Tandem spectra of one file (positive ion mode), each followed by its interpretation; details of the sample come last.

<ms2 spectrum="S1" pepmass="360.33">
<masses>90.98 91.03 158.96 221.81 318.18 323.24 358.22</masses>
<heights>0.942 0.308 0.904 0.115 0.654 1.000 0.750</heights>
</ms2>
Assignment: Ion formula C22H43NNaO+; adduct and structure open. Another ion of the same compound would help confirm this. Retention 549 s.

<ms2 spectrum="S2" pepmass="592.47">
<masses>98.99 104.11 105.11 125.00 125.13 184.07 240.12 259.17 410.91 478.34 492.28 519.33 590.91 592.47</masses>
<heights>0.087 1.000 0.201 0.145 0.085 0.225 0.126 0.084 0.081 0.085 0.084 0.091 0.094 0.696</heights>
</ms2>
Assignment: Ion formula probably C32H67NO6P+. Retention 551 s.

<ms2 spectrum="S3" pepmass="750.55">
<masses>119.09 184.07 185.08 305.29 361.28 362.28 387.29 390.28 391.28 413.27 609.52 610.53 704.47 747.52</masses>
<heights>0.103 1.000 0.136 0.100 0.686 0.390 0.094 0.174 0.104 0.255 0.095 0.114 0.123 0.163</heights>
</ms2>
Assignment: Ion formula probably C43H77NO7P+. Retention 551 s.

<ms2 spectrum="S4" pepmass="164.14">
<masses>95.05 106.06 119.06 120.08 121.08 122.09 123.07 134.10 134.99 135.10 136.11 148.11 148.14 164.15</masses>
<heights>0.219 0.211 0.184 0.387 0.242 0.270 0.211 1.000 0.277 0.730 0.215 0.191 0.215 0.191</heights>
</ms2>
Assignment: Ion formula C11H18N+; adduct and structure open. A better scan would help confirm this. Retention 559 s.

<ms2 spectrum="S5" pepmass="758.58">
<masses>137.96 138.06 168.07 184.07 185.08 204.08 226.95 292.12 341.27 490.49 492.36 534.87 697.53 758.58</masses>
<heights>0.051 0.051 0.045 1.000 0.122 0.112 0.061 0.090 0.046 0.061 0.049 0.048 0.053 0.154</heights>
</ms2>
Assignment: C42H81NO8P+; most likely C42H80NO8P as [M+H]+. No structure assigned. Retention 561 s.

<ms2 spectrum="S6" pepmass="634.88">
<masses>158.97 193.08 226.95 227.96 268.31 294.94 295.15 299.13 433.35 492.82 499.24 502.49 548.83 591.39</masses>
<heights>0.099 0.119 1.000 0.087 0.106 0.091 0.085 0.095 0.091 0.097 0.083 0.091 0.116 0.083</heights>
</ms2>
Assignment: Likely inorganic or metal-containing ion. A better scan would help confirm this. Retention 574 s.

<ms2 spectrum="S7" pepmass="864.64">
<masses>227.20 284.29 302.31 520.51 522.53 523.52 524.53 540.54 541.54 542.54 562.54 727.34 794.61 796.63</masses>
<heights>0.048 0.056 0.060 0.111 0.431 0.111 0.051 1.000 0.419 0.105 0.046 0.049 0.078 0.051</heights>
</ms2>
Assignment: Likely the lipid Hex2Cer 34:0;O2 (C46H89NO13, [M+H]+). Retention 579 s.

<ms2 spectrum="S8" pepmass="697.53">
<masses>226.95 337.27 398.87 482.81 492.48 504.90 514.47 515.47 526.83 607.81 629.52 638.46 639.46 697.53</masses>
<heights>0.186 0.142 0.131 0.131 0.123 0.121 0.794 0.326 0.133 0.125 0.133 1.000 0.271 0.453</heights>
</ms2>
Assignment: Tentatively the lipid SM 32:1;O2 (C37H75N2O6P, [M+Na]+). Another ion of the same compound would help confirm this. Retention 580 s.

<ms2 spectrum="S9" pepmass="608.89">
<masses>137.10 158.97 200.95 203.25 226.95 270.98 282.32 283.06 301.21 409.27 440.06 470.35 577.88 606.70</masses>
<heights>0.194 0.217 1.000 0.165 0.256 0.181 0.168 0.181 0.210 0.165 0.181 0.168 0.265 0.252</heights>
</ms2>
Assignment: Likely inorganic or metal-containing ion. Retention 582 s.

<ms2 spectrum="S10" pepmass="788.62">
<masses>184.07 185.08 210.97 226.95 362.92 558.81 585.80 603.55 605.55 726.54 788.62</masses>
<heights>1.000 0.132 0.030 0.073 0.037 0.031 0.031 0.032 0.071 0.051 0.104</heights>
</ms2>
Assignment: Tentatively the lipid PC 36:1 (C44H86NO8P, [M+H]+). Retention 587 s.

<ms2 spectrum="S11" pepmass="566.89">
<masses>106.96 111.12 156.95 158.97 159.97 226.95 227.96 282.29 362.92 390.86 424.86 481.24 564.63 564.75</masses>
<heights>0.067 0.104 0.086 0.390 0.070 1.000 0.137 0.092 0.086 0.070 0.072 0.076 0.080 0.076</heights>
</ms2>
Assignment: Likely inorganic or metal-containing ion. Retention 587 s.

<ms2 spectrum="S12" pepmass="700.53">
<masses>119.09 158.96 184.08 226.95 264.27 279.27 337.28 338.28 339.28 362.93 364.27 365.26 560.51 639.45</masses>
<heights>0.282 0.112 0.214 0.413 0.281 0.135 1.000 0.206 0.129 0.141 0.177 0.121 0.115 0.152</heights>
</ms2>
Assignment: Ion formula probably C39H75NO7P+. Retention 589 s.

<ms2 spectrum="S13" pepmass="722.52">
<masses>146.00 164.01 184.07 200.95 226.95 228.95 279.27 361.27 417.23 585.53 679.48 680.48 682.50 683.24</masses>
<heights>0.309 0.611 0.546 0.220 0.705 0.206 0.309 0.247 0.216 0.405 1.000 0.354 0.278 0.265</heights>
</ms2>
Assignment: Ion formula probably C39H74NNaO7P+. Another ion of the same compound would help confirm this. Retention 589 s.

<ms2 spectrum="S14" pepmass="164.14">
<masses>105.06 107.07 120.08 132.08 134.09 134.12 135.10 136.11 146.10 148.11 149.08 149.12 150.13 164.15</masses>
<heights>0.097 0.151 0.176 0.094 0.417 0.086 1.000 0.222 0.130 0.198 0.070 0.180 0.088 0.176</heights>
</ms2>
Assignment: C11H18N+; most likely C11H17N as [M+H]+. No structure assigned. Retention 595 s.

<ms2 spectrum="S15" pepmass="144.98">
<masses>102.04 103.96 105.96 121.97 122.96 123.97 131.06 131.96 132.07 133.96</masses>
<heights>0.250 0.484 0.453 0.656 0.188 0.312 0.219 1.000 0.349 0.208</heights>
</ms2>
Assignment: Likely inorganic or metal-containing ion. Retention 597 s.

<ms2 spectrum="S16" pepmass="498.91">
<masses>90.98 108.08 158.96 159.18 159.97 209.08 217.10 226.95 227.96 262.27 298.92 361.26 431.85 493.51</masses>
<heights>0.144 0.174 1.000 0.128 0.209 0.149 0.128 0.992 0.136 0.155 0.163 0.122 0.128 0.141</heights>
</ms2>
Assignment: Likely inorganic or metal-containing ion. A better scan would help confirm this. Retention 599 s.

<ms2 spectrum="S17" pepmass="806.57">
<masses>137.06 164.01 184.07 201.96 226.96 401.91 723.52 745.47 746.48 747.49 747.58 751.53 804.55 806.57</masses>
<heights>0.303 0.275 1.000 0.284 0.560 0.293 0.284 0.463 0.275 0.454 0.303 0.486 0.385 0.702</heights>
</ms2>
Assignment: Ion formula probably C44H82NNaO8P+. Another ion of the same compound would help confirm this. Retention 601 s.

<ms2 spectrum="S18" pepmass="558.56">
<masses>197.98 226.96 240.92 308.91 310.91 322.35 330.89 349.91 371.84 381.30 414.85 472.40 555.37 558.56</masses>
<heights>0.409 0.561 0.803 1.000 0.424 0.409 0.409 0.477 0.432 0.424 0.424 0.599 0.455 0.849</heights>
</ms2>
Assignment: Likely inorganic or metal-containing ion. Retention 603 s.

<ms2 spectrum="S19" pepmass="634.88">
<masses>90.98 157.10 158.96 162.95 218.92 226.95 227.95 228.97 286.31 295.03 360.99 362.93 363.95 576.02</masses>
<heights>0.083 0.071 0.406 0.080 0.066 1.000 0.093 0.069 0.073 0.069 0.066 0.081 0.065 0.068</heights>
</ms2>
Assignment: Likely inorganic or metal-containing ion. A better scan would help confirm this. Retention 604 s.

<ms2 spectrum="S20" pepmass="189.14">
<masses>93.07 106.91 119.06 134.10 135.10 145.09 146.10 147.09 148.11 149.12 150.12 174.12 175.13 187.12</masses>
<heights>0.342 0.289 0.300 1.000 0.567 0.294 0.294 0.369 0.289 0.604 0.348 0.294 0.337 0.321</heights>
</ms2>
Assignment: Ion formula C12H17N2+; adduct and structure open. A better scan would help confirm this. Retention 605 s.

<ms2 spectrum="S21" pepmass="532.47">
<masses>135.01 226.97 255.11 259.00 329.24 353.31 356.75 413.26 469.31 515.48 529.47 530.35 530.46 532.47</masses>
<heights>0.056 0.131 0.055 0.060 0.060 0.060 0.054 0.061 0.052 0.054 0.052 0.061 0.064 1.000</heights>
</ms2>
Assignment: Ion formula C32H63NNaO3+; adduct and structure open. Another ion of the same compound would help confirm this. Retention 615 s.

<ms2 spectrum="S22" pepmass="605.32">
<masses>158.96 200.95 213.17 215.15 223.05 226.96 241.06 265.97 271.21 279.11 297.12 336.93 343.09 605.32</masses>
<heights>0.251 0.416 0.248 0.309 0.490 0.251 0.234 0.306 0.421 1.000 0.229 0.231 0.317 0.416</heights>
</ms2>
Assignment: Ion formula probably C33H51O6P2+. A better scan would help confirm this. Retention 617 s.

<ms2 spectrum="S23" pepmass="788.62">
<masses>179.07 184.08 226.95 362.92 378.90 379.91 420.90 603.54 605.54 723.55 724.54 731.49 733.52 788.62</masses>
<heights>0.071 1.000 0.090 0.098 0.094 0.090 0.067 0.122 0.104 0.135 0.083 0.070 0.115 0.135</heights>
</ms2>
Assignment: Tentatively the lipid PC 36:1 (C44H86NO8P, [M+H]+). Retention 623 s.

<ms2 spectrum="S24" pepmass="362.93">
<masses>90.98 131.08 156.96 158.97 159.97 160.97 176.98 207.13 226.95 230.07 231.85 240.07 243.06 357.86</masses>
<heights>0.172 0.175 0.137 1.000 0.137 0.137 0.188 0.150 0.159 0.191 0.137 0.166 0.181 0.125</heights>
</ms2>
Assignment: Likely inorganic or metal-containing ion. A better scan would help confirm this. Retention 624 s.

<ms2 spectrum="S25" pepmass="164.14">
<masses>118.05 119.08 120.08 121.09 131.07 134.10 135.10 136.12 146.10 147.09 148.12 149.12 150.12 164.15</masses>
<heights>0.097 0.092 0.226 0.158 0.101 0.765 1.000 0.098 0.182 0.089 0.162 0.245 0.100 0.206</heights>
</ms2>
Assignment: C11H18N+; most likely C11H17N as [M+H]+. No structure assigned. A better scan would help confirm this. Retention 626 s.

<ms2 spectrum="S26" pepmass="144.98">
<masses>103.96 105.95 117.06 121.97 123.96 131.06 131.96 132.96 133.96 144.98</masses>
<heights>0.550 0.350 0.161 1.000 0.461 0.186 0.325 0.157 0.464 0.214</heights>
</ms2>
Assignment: Likely inorganic or metal-containing ion. Retention 631 s.

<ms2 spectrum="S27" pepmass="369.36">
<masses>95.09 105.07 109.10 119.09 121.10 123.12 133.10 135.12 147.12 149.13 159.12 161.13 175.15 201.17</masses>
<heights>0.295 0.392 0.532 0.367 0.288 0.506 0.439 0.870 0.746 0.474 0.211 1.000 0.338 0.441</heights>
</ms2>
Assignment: [M+H-2H2O]+ of C27H48O2; a weak lead is 5beta-cholestane-3alpha,7alpha-diol, CC(C)CCCC(C)C1CCC2C3C(O)CC4CC(O)CCC4(C)C3CCC12C or something close to it. Class: Steroids and steroid derivatives. Retention 636 s.
Ranked candidates for C27H48O2 [M+H-2H2O]+: 5-beta-cholestan-3-beta,6-beta-diol, CC(C)CCCC(C)C1CCC2C3CC(O)C4CC(O)CCC4(C)C3CCC12C, p=0.13 | CC(C)CCCC(C)C1CCC2C3CCC4CC(O)CC(O)C4(C)C3CCC12C, p=0.06 | 5beta-cholestane-3alpha,7alpha-diol, CC(C)CCCC(C)C1CCC2C3C(O)CC4CC(O)CCC4(C)C3CCC12C, p=0.05 | 5alpha-Hydroxycholesterol, CC(C)CCCC(C)C1CCC2C3CCC4(O)CC(O)CCC4(C)C3CCC12C, p=0.05 | none of these, p=0.71

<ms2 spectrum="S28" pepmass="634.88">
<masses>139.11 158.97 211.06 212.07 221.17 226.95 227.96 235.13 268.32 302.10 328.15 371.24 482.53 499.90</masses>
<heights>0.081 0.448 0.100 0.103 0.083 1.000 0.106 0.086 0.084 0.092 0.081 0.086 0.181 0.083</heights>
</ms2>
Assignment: Likely inorganic or metal-containing ion. A better scan would help confirm this. Retention 638 s.

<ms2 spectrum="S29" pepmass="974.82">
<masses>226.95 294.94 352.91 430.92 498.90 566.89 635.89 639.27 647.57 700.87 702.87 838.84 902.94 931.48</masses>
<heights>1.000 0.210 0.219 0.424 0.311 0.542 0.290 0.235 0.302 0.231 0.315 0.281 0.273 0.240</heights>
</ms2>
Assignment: Ion formula probably C63H108NO6+. A better scan would help confirm this. Retention 647 s.

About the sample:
Organism: Homo sapiens
Mass spectrometer: maXis
Run details: method: Bruker maXis qTOF, positive mode, LC-MS/MS; extract: ethyl acetate then methanol; material: sputum; clinical group: cystic fibrosis
Title: CF Sputum Samples Exacerbation Longitudinal
